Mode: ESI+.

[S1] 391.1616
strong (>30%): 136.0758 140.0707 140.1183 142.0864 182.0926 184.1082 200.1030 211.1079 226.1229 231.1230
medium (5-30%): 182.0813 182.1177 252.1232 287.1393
Ion C18H23N4O6+, likely [M+H]+ of C18H22N4O6; structure open. Estimated probability 0.86. It comes off at 2.8 min.
Peak assignments: 136.0758: C8H10NO+ | 140.0707: C7H10NO2+ | 140.1183: C7H14N3+ | 142.0864: C7H12NO2+ | 182.0813: C9H12NO3+ | 182.0926: C8H12N3O2+ | 182.1177: C10H16NO2+ | 184.1082: C8H14N3O2+ | 200.1030: C8H14N3O3+ | 211.1079: C10H15N2O3+ | 226.1229: C15H16NO+ | 231.1230: C11H19O5+ | 252.1232: C13H18NO4+ | 287.1393: C16H19N2O3+

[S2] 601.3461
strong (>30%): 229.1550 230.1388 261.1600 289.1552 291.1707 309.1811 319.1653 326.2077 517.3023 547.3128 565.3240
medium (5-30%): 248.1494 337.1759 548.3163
Ion C28H49N4O10+, likely [M+H]+ of C28H48N4O10; structure open. Estimated probability 0.72. It comes off at 2.8 min.
Peak assignments: 229.1550: C11H21N2O3+ | 230.1388: C11H20NO4+ | 248.1494: C11H22NO5+ | 261.1600: C15H21N2O2+ | 289.1552: C16H21N2O3+ | 291.1707: C16H23N2O3+ | 309.1811: C16H25N2O4+ | 319.1653: C17H23N2O4+ | 326.2077: C16H28N3O4+ | 337.1759: C17H25N2O5+ | 547.3128: C28H43N4O7+ (loss of 3 H2O) | 565.3240: C28H45N4O8+ (loss of 2 H2O)

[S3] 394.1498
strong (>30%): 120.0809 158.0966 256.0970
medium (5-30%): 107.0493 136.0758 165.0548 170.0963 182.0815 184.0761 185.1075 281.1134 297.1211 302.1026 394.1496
Ion C19H24NO8+, likely [M+H]+ of C19H23NO8; structure open. Estimated probability 0.88. It comes off at 2.8 min.
Peak assignments: 107.0493: C7H7O+ | 120.0809: C8H10N+ | 136.0758: C8H10NO+ | 158.0966: C11H12N+ | 165.0548: C9H9O3+ | 170.0963: C12H12N+ | 182.0815: C9H12NO3+ | 184.0761: C12H10NO+ | 256.0970: C15H14NO3+ | 297.1211: C14H19NO6+• | 302.1026: C16H16NO5+ (loss of C3H8O3) | 394.1496: precursor

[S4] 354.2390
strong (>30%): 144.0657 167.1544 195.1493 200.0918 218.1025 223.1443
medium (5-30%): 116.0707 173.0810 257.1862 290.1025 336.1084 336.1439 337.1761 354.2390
Ion C18H32N3O4+, likely [M+H]+ of C18H31N3O4; structure open. Estimated probability 0.72. It comes off at 2.8 min.
Peak assignments: 116.0707: C5H10NO2+ | 144.0657: C6H10NO3+ | 167.1544: C10H19N2+ | 173.0810: C8H13O4+ | 195.1493: C11H19N2O+ | 200.0918: C9H14NO4+ | 223.1443: C12H19N2O2+ | 257.1862: C13H25N2O3+ (loss of C5H7NO) | 354.2390: precursor

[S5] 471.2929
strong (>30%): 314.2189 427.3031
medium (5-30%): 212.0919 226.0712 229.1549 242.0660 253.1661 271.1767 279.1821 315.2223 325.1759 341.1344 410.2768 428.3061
Losses from the precursor: CO2 to 427.3031. No formula scored well. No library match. It comes off at 2.8 min.

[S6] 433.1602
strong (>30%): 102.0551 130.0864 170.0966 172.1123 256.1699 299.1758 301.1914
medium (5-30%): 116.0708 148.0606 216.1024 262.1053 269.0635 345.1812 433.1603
Tentative formulas, best first: C21H25N2O8+ 0.84. The first would be C21H24N2O8 as [M+H]+. Assuming C21H25N2O8+: peaks explained: 345.1812 C19H25N2O4+, 301.1914 C18H25N2O2+, 299.1758 C18H23N2O2+, 256.1699 C17H22NO+, 216.1024 C13H14NO2+, 172.1123 C12H14N+, 170.0966 C12H12N+, 148.0606 C5H10NO4+, 130.0864 C6H12NO2+, 116.0708 C5H10NO2+, 102.0551 C4H8NO2+. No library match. It comes off at 2.9 min.

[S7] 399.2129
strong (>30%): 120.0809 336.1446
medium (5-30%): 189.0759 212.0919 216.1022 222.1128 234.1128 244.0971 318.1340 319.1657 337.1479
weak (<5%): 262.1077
Best ion formula, uncertain: C19H31N2O7+. Estimated probability 0.55. It comes off at 2.9 min.
Peak assignments: 120.0809: C8H10N+ | 189.0759: C8H13O5+ | 212.0919: C10H14NO4+ | 216.1022: C13H14NO2+ | 222.1128: C12H16NO3+ | 234.1128: C13H16NO3+ | 318.1340: C17H20NO5+ (loss of C2H11NO2) | 319.1657: C17H23N2O4+ (loss of C2H8O3) | 336.1446: C17H22NO6+ (loss of C2H9NO)

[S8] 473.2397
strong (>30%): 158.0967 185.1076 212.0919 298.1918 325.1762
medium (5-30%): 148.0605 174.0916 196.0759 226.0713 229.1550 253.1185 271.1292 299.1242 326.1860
Ion C24H33N4O6+, likely [M+H]+ of C24H32N4O6; structure open. Estimated probability 0.87. It comes off at 2.9 min.
Peak assignments: 148.0605: C5H10NO4+ | 158.0967: C11H12N+ | 174.0916: C11H12NO+ | 185.1076: C12H13N2+ | 196.0759: C13H10NO+ | 212.0919: C10H14NO4+ | 226.0713: C10H12NO5+ | 229.1550: C11H21N2O3+ | 253.1185: C12H17N2O4+ | 271.1292: C12H19N2O5+ | 298.1918: C18H24N3O+ | 299.1242: C13H19N2O6+ | 325.1762: C16H25N2O5+ | 326.1860: C19H24N3O2+

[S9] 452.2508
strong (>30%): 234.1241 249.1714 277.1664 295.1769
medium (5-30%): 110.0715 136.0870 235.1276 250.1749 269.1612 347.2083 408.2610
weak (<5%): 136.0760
Best ion formula, uncertain: C21H34N5O6+. Estimated probability 0.60. It comes off at 2.9 min.
Peak assignments: 110.0715: C5H8N3+ | 136.0760: C8H10NO+ | 136.0870: C7H10N3+ | 234.1241: C12H16N3O2+ | 249.1714: C13H21N4O+ | 269.1612: C12H21N4O3+ | 277.1664: C14H21N4O2+ | 295.1769: C14H23N4O3+ | 347.2083: C18H27N4O3+ | 408.2610: C20H34N5O4+ (loss of CO2)

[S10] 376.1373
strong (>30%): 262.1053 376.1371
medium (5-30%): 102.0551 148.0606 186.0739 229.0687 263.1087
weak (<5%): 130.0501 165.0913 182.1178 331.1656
Best ion formula, uncertain: C17H23NNaO7+. Estimated probability 0.67. It comes off at 3.0 min.
Peak assignments: 102.0551: C4H8NO2+ | 130.0501: C5H8NO3+ | 148.0606: C5H10NO4+ | 165.0913: C10H13O2+ | 182.1178: C10H16NO2+ | 186.0739: C6H13NNaO4+ | 229.0687: C8H14NaO6+ | 262.1053: C12H17NNaO4+ | 376.1371: precursor

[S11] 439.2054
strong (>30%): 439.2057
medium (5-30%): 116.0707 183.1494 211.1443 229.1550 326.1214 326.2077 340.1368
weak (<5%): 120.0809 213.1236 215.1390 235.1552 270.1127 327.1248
Low-mass fragments fit 120.0809 C8H10N+, 116.0707 C5H10NO2+. No formula scored well. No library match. It comes off at 3.0 min.

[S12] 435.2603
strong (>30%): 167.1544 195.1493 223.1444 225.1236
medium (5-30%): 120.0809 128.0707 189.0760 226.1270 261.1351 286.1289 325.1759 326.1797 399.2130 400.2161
Ion C22H35N4O5+, likely [M+H]+ of C22H34N4O5; structure open. A better scan would help confirm this. Estimated probability 0.76. It comes off at 3.0 min.
Peak assignments: 120.0809: C8H10N+ | 128.0707: C6H10NO2+ | 167.1544: C10H19N2+ | 189.0760: C8H13O5+ | 195.1493: C11H19N2O+ | 223.1444: C12H19N2O2+ | 225.1236: C11H17N2O3+ | 261.1351: C13H17N4O2+ | 325.1759: C16H25N2O5+

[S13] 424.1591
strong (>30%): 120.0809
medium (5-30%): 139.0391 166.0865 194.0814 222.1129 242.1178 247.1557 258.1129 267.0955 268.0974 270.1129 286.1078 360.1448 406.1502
Ion C20H26NO9+, likely [M+H]+ of C20H25NO9; structure open. Estimated probability 0.89. It comes off at 3.1 min.
Peak assignments: 120.0809: C8H10N+ | 139.0391: C7H7O3+ | 166.0865: C9H12NO2+ | 194.0814: C10H12NO3+ | 222.1129: C12H16NO3+ | 242.1178: C15H16NO2+ | 258.1129: C15H16NO3+ | 270.1129: C16H16NO3+ | 286.1078: C16H16NO4+ | 360.1448: C19H22NO6+ (loss of CH2O2 + H2O) | 406.1502: C20H24NO8+ (loss of H2O)

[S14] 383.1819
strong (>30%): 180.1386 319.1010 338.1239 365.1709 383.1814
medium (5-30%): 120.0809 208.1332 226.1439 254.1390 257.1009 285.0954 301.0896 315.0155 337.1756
Best ion formula, uncertain: C18H27N2O7+. A better scan would help confirm this. Estimated probability 0.86. It comes off at 3.1 min.
Peak assignments: 120.0809: C8H10N+ | 180.1386: C11H18NO+ | 208.1332: C12H18NO2+ | 226.1439: C12H20NO3+ | 254.1390: C13H20NO4+ | 337.1756: C17H25N2O5+ (loss of CH2O2) | 338.1239: C16H20NO7+ (loss of C2H7N) | 365.1709: C18H25N2O6+ (loss of H2O) | 383.1814: precursor

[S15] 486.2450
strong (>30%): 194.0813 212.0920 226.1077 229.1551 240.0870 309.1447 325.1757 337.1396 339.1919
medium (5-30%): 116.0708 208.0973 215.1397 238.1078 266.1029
Tentative formulas, best first: C22H36N3O9+ 0.78. The first would be C22H35N3O9 as [M+H]+. Assuming C22H36N3O9+: fragment formulas: 339.1919 C17H27N2O5+, 337.1396 C16H21N2O6+, 325.1757 C16H25N2O5+, 309.1447 C15H21N2O5+, 266.1029 C13H16NO5+, 240.0870 C11H14NO5+, 238.1078 C12H16NO4+, 229.1551 C11H21N2O3+, 226.1077 C11H16NO4+, 215.1397 C10H19N2O3+, 212.0920 C10H14NO4+, 208.0973 C11H14NO3+, 194.0813 C10H12NO3+, 116.0708 C5H10NO2+. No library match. It comes off at 3.2 min.

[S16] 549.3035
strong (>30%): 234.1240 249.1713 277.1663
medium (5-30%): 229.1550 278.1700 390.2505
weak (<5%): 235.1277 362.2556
Best ion formula, uncertain: C26H41N6O7+. A better scan would help confirm this. Estimated probability 0.72. It comes off at 3.2 min.
Peak assignments: 229.1550: C11H21N2O3+ | 234.1240: C12H16N3O2+ | 249.1713: C13H21N4O+ | 277.1663: C14H21N4O2+ | 362.2556: C19H32N5O2+

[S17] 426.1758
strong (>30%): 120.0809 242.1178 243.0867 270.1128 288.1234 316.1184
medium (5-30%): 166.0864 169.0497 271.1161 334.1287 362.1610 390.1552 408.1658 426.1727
Ion C20H28NO9+, likely [M+H]+ of C20H27NO9; structure open. Estimated probability 0.98. It comes off at 3.3 min.
Peak assignments: 120.0809: C8H10N+ | 166.0864: C9H12NO2+ | 169.0497: C8H9O4+ | 242.1178: C15H16NO2+ | 243.0867: C11H15O6+ | 288.1234: C16H18NO4+ | 316.1184: C17H18NO5+ | 334.1287: C17H20NO6+ (loss of C3H8O3) | 362.1610: C19H24NO6+ (loss of CH2O2 + H2O) | 390.1552: C20H24NO7+ (loss of 2 H2O) | 408.1658: C20H26NO8+ (loss of H2O) | 426.1727: precursor

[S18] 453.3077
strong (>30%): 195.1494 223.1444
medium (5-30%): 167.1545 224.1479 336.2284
Ion C23H41N4O5+, likely [M+H]+ of C23H40N4O5; structure open. Estimated probability 0.73. It comes off at 3.3 min.
Peak assignments: 167.1545: C10H19N2+ | 195.1494: C11H19N2O+ | 223.1444: C12H19N2O2+ | 336.2284: C18H30N3O3+

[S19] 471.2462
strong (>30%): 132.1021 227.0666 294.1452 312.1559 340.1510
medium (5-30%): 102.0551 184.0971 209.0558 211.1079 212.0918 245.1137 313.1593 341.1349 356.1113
Best ion formula, uncertain: C21H35N4O8+. Estimated probability 0.58. It comes off at 3.3 min.
Peak assignments: 102.0551: C4H8NO2+ | 132.1021: C6H14NO2+ | 184.0971: C9H14NO3+ | 209.0558: C9H9N2O4+ | 211.1079: C10H15N2O3+ | 212.0918: C10H14NO4+ | 227.0666: C9H11N2O5+ | 245.1137: C10H17N2O5+ | 294.1452: C14H20N3O4+ | 312.1559: C14H22N3O5+ | 340.1510: C15H22N3O6+ | 341.1349: C15H21N2O7+

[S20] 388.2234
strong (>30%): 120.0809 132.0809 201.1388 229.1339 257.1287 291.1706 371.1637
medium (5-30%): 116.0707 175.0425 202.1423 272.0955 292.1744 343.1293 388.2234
Ion C21H30N3O4+, likely [M+H]+ of C21H29N3O4; structure open. Estimated probability 0.83. It comes off at 3.4 min.
Peak assignments: 116.0707: C5H10NO2+ | 120.0809: C8H10N+ | 132.0809: C9H10N+ | 201.1388: C13H17N2+ | 229.1339: C14H17N2O+ | 257.1287: C15H17N2O2+ | 291.1706: C16H23N2O3+ (loss of C5H7NO) | 388.2234: precursor

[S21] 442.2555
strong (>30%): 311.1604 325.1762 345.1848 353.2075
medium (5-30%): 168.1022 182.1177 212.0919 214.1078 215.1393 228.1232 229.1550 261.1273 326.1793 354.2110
Best ion formula, uncertain: C21H36N3O7+. Estimated probability 0.53. It comes off at 3.5 min.
Peak assignments: 168.1022: C9H14NO2+ | 182.1177: C10H16NO2+ | 212.0919: C10H14NO4+ | 214.1078: C10H16NO4+ | 215.1393: C10H19N2O3+ | 228.1232: C11H18NO4+ | 229.1550: C11H21N2O3+ | 311.1604: C15H23N2O5+ | 325.1762: C16H25N2O5+ | 353.2075: C18H29N2O5+ (loss of C3H7NO2)

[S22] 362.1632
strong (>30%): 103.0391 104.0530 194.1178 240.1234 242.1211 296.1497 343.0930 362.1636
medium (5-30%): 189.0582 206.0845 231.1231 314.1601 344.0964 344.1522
The ion is C16H28NO6S+. This ion alone may not settle the call. Estimated probability 0.95. It comes off at 3.5 min.
Peak assignments: 103.0391: C4H7O3+ | 104.0530: C4H10NS+ | 189.0582: C8H13O3S+ | 194.1178: C11H16NO2+ | 206.0845: C8H16NO3S+ | 231.1231: C11H19O5+ | 240.1234: C12H18NO4+ | 242.1211: C12H20NO2S+ | 296.1497: C15H22NO5+ (loss of CH6OS) | 314.1601: C15H24NO6+ (loss of CH4S) | 344.1522: C16H26NO5S+ (loss of H2O) | 362.1636: precursor

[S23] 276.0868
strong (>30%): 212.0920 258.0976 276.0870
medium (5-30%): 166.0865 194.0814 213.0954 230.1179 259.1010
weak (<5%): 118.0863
The ion is C14H14NO5+. This ion alone may not settle the call. It comes off at 3.5 min.

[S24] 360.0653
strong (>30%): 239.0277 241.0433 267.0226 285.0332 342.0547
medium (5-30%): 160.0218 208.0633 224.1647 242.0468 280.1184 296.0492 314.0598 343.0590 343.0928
Likely Indolokine A8, O=C(O)CNC(=O)C1=NC(C(=O)O)=C(c2c[nH]c3ccccc23)SC1 (C16H13N3O5S, [M+H]+). Estimated probability 0.73. It comes off at 3.5 min.
Structure candidates for C16H13N3O5S [M+H]+, most likely first: 0.73 Indolokine A8, O=C(O)CNC(=O)C1=NC(C(=O)O)=C(c2c[nH]c3ccccc23)SC1 | 0.27 something else
Peak assignments: 160.0218: C9H6NS+ | 239.0277: C13H7N2OS+ | 241.0433: C13H9N2OS+ | 285.0332: C14H9N2O3S+ (loss of C2H5NO2) | 296.0492: C15H10N3O2S+ (loss of CH2O2 + H2O) | 314.0598: C15H12N3O3S+ (loss of CH2O2) | 342.0547: C16H12N3O4S+ (loss of H2O)

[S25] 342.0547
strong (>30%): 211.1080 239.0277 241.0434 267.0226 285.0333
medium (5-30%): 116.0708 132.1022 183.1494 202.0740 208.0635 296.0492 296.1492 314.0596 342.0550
Best ion formula, uncertain: C16H12N3O4S+. Estimated probability 0.64. It comes off at 3.5 min.
Structure candidates for C16H13N3O5S [M+H-H2O]+, most likely first: 0.14 Indolokine A8, O=C(O)CNC(=O)C1=NC(C(=O)O)=C(c2c[nH]c3ccccc23)SC1 | 0.86 something else
Peak assignments: 208.0635: C13H8N2O+• | 239.0277: C13H7N2OS+ | 241.0434: C13H9N2OS+ | 285.0333: C14H9N2O3S+ (loss of C2H3NO) | 296.0492: C15H10N3O2S+ (loss of CH2O2) | 314.0596: C15H12N3O3S+ (loss of CO) | 342.0550: precursor

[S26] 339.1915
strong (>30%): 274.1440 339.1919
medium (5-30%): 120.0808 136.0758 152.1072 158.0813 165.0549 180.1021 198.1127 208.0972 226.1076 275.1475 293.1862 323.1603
Losses from the precursor: CH2O2 to 293.1862. Low-mass fragments fit 158.0813 C7H12NO3+, 152.1072 C9H14NO+, 136.0758 C8H10NO+, 120.0808 C8H10N+. No formula scored well. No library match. It comes off at 3.6 min.

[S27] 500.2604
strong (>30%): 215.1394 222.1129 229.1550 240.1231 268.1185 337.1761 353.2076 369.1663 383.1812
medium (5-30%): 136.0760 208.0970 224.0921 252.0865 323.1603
Low-mass fragments fit 136.0760 C8H10NO+. Tentative formulas, best first: C23H38N3O9+ 0.37. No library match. It comes off at 3.6 min.

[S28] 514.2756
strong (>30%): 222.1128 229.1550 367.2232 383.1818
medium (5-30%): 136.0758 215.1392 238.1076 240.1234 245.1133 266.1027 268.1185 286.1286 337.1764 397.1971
Tentative formulas, best first: C24H40N3O9+ 0.72. The first would be C24H39N3O9 as [M+H]+. Assuming C24H40N3O9+: peaks explained: 397.1971 C19H29N2O7+, 383.1818 C18H27N2O7+, 367.2232 C19H31N2O5+, 337.1764 C17H25N2O5+, 286.1286 C13H20NO6+, 268.1185 C13H18NO5+, 266.1027 C13H16NO5+, 245.1133 C10H17N2O5+, 240.1234 C12H18NO4+, 238.1076 C12H16NO4+, 229.1550 C11H21N2O3+, 222.1128 C12H16NO3+, 215.1392 C10H19N2O3+, 136.0758 C8H10NO+. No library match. It comes off at 3.9 min.

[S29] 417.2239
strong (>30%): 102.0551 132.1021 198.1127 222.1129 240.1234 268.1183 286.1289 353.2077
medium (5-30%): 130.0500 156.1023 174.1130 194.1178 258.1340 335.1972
Ion C19H33N2O8+, likely [M+H]+ of C19H32N2O8; structure open. A better scan would help confirm this. Estimated probability 0.81. It comes off at 3.9 min.
Peak assignments: 102.0551: C4H8NO2+ | 130.0500: C5H8NO3+ | 132.1021: C6H14NO2+ | 156.1023: C8H14NO2+ | 174.1130: C8H16NO3+ | 194.1178: C11H16NO2+ | 198.1127: C10H16NO3+ | 222.1129: C12H16NO3+ | 240.1234: C12H18NO4+ | 258.1340: C12H20NO5+ | 268.1183: C13H18NO5+ | 286.1289: C13H20NO6+ | 335.1972: C18H27N2O4+ (loss of CH6O4) | 353.2077: C18H29N2O5+ (loss of CH2O2 + H2O)

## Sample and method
Organism: Novosphingobium sp. CF614
Mass spectrometer: Q Exactive
Preparation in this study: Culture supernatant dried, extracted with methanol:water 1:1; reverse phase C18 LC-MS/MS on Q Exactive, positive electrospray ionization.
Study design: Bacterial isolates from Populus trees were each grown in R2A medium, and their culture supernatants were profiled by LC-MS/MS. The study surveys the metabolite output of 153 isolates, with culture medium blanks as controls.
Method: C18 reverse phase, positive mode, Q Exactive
Strain: Novosphingobium sp. CF614
Extract: methanol-water (1:1)
Material: culture supernatant
Medium: R2A
Title: Populus trees 153 microbial isolates
